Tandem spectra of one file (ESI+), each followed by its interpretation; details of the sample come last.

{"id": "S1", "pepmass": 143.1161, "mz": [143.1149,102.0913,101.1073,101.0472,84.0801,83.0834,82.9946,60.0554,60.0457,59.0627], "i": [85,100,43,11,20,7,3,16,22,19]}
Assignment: Low-mass fragments fit 102.0913 C5H12NO+, 101.1073 C5H13N2+, 84.0801 C5H10N+. Commonly read as 84.0801 (lysine or pipecolate immonium), though other structures fit. Formula: undetermined. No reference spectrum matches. RT = 14 s

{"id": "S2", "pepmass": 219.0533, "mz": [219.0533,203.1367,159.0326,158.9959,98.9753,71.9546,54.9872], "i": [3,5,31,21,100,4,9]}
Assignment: Likely metal adduct ion. Estimated probability 0.60. RT = 15 s

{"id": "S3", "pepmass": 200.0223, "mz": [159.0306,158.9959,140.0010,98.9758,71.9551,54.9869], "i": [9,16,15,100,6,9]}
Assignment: Likely calcium adduct ion: CaC6H10NO4+. Estimated probability 0.80. RT = 17 s

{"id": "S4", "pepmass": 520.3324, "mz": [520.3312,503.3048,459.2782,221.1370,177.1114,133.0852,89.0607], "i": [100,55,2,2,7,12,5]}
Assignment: [M+NH4]+ of C22H46O12, probably undecaethylene glycol, OCCOCCOCCOCCOCCOCCOCCOCCOCCOCCOCCO. Likely class: Organooxygen compounds. Estimated probability 0.85. RT = 20 s.
Chance of each structure for C22H46O12 [M+NH4]+: undecaethylene glycol, OCCOCCOCCOCCOCCOCCOCCOCCOCCOCCOCCO: 0.85; not listed: 0.15
Peak formulas, by exact mass: 520.3312 C22H50NO12+ (precursor); 503.3048 C22H47O12+ (loss of NH3); 459.2782 C20H43O11+ (piece *OCCOCCOCCOCCOCCOCCOCCOCCOCCOCCO); 221.1370 C10H21O5+ (piece *CCOCCOCCOCCOCCO); 177.1114 C8H17O4+ (piece *CCOCCOCCOCCO); 133.0852 C6H13O3+ (piece *CCOCCOCCO)

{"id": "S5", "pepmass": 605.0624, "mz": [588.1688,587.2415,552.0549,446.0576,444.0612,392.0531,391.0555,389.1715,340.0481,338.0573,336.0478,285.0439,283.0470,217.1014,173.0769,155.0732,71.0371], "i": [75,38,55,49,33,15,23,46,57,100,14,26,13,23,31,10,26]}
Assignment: Likely inorganic or metal-containing ion. This scan alone may not settle the call. Estimated probability 0.77. RT = 20 s

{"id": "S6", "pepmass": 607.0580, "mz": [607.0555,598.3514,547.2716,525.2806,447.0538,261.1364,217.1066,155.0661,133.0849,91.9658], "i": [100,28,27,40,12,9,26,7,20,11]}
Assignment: Likely inorganic or metal-containing ion. This scan alone may not settle the call. Estimated probability 0.71. RT = 20 s

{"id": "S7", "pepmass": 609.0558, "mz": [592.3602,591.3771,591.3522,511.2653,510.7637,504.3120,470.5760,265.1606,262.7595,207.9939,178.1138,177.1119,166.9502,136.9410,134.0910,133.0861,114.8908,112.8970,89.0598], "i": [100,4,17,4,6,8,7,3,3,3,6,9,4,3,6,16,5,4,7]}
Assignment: Likely inorganic or metal-containing ion. This scan alone may not settle the call. Estimated probability 0.77. RT = 21 s

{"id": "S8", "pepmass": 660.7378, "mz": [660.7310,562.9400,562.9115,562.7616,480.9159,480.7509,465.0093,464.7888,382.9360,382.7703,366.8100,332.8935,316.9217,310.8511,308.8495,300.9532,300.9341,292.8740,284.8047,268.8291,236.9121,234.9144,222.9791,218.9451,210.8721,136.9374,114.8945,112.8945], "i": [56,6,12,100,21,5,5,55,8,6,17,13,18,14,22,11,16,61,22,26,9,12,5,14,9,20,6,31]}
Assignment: Likely inorganic or metal-containing ion. Estimated probability 0.80. RT = 24 s

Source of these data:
Study organism: Homo sapiens
Title: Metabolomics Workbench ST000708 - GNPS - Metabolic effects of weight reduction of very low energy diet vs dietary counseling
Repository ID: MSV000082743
